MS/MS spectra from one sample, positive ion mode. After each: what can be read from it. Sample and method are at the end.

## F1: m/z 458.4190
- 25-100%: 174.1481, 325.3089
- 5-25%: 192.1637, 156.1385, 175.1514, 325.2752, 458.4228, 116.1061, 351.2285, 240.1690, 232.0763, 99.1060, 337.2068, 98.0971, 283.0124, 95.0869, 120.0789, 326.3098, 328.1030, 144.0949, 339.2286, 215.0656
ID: Ion formula probably C27H56NO4+. (p = 0.57). It comes off at 8.1 min.
Annotated peaks: 98.0971 C6H12N+ | 116.1061 C6H14NO+ | 156.1385 C9H18NO+ | 174.1481 C9H20NO2+ | 325.3089 C21H41O2+ | 458.4228 C27H56NO4+ precursor

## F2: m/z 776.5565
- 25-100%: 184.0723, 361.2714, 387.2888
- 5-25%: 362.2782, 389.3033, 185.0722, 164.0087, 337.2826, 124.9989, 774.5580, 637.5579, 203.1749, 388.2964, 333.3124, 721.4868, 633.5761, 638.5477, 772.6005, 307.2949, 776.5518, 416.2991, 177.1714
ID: Ion formula probably C45H79NO7P+. Class: Glycerophospholipids. (p = 0.74). It comes off at 7.9 min.
Annotated peaks: 124.9989 C2H6O4P+ | 333.3124 C23H41O+ | 361.2714 C23H37O3+ | 362.2782 C19H41NO3P+ | 387.2888 C25H39O3+ | 389.3033 C25H41O3+ | 633.5761 C41H77O4+ | 776.5518 C45H79NO7P+ precursor

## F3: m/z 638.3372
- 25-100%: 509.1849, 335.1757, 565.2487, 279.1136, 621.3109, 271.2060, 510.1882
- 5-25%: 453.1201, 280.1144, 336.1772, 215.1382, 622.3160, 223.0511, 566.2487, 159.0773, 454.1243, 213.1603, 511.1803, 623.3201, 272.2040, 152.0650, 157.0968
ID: Ion formula probably C33H54NO7P2+. (p = 0.58). It comes off at 9.1 min.
Annotated peaks: 223.0511 C11H12O3P+ | 271.2060 C19H27O+ | 279.1136 C15H20O3P+ | 453.1201 C21H27O7P2+ | 509.1849 C25H35O7P2+ | 565.2487 C29H43O7P2+ loss of C4H11N | 621.3109 C33H51O7P2+ loss of NH3
Candidates for C33H50O7P2 [M+NH4]+, with the chance of each: CC(C)(C)c1ccc(OP2OCC3(CO2)COP(=O)(Oc2ccc(C(C)(C)C)cc2C(C)(C)C)OC3)c(C(C)(C)C)c1: 0.12 | not listed: 0.88

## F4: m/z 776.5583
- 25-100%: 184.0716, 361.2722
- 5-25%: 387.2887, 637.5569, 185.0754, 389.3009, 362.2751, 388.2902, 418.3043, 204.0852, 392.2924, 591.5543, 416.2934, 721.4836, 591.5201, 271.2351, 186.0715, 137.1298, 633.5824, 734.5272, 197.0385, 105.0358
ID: Ion formula probably C45H79NO7P+. It comes off at 7.7 min.
Annotated peaks: 361.2722 C23H37O3+ | 387.2887 C25H39O3+ | 389.3009 C25H41O3+ | 418.3043 C22H45NO4P+ | 637.5569 C43H73O3+

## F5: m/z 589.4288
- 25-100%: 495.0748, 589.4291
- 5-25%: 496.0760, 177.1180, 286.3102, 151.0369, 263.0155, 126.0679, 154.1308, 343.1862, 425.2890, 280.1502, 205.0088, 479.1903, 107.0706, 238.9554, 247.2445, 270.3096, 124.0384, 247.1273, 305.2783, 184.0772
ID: Low-mass fragments fit 107.0706 C4H11O3+. It comes off at 7.9 min.

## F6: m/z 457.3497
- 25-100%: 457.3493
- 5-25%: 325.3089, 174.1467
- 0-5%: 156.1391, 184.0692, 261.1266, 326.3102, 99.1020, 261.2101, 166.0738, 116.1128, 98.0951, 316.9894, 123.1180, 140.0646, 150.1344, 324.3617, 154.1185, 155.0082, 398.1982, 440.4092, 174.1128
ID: Precursor loses C5H8O4 to 325.3089. Low-mass fragments fit 98.0951 C6H12N+. It comes off at 7.9 min.

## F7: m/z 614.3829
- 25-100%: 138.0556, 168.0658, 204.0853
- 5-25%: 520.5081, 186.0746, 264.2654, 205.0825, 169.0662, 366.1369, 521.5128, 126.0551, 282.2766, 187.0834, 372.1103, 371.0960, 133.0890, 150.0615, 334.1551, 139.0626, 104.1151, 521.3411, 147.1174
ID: Low-mass fragments fit 147.1174 C11H15+, 138.0556 C7H8NO2+, 126.0551 C6H8NO2+. It comes off at 9.0 min.

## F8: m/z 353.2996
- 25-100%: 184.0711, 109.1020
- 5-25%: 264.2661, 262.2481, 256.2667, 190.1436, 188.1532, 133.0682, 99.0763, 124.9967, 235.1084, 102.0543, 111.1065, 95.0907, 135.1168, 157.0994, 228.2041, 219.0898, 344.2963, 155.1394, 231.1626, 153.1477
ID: Low-mass fragments fit 135.1168 C10H15+, 102.0543 C4H8NO2+. It comes off at 7.8 min.

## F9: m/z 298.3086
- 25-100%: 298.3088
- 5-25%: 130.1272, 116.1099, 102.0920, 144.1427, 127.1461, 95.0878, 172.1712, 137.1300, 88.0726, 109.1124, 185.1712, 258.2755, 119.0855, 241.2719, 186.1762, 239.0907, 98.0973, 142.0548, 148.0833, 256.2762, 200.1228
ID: C19H40NO+; most likely C19H39NO as [M+H]+. No structure assigned. It comes off at 8.9 min.

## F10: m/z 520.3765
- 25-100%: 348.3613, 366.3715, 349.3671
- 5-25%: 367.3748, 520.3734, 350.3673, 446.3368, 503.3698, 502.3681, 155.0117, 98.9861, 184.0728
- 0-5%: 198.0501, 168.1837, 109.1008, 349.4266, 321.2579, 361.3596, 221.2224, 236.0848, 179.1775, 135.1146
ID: Probably LPE O-22:2, C27H54NO6P, as [M+H]+. (p = 0.85). It comes off at 8.1 min.
Annotated peaks: 348.3613 C24H46N+ | 366.3715 C24H48NO+ | 446.3368 C24H49NO4P+ loss of C3H6O2 | 520.3734 C27H55NO6P+ precursor

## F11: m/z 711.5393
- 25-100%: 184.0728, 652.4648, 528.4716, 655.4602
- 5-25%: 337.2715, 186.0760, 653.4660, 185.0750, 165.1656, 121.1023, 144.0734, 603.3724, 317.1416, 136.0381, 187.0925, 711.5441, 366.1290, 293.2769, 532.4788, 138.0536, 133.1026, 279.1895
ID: Tentatively the lipid SM 35:4;O2 (C40H75N2O6P, [M+H]+). It comes off at 8.2 min.

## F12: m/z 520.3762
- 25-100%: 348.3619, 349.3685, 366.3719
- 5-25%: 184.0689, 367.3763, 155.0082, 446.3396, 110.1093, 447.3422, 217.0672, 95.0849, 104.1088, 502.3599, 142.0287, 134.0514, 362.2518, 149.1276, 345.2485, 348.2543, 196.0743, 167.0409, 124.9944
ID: Low-mass fragments fit 149.1276 C6H17N2O2+, 95.0849 C7H11+. It comes off at 7.9 min.

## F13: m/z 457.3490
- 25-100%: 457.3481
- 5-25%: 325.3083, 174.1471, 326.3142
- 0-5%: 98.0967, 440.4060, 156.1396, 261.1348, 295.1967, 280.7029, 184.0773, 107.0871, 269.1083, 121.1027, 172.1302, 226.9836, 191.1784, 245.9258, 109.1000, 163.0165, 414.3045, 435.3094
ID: Precursor loses C5H8O4 to 325.3083. Low-mass fragments fit 98.0967 C6H12N+. It comes off at 7.9 min.

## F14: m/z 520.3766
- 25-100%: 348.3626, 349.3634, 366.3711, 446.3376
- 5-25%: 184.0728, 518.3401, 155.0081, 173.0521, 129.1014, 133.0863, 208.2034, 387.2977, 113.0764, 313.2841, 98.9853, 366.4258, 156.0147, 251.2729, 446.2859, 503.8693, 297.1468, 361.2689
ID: Low-mass fragments fit 133.0863 C6H13O3+. It comes off at 7.9 min.

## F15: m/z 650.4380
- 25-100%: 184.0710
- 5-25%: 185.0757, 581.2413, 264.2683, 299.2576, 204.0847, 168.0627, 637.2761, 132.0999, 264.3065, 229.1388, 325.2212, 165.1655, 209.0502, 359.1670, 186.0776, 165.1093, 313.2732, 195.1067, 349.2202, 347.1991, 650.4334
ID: Ion formula probably C33H65NO9P+. (p = 0.64). It comes off at 7.7 min.
Annotated peaks: 204.0847 C8H14NO5+ | 264.2683 C18H34N+ | 299.2576 C18H35O3+ | 313.2732 C19H37O3+ | 650.4334 C33H65NO9P+ precursor

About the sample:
Organism or sample type: Homo sapiens
Instrument: maXis
Study design: Sputum from cystic fibrosis patients was cultured at different pH values (5 to 8.5) to see how pH changes the sputum metabolome. Each patient sample is compared across the pH series, with uncultured sputum and a control series (Con) also included.
This injection: clinical group: cystic fibrosis; treatment: uncultured sputum; material: cystic fibrosis sputum
Project: WinCF pH Experiment Dec 2015
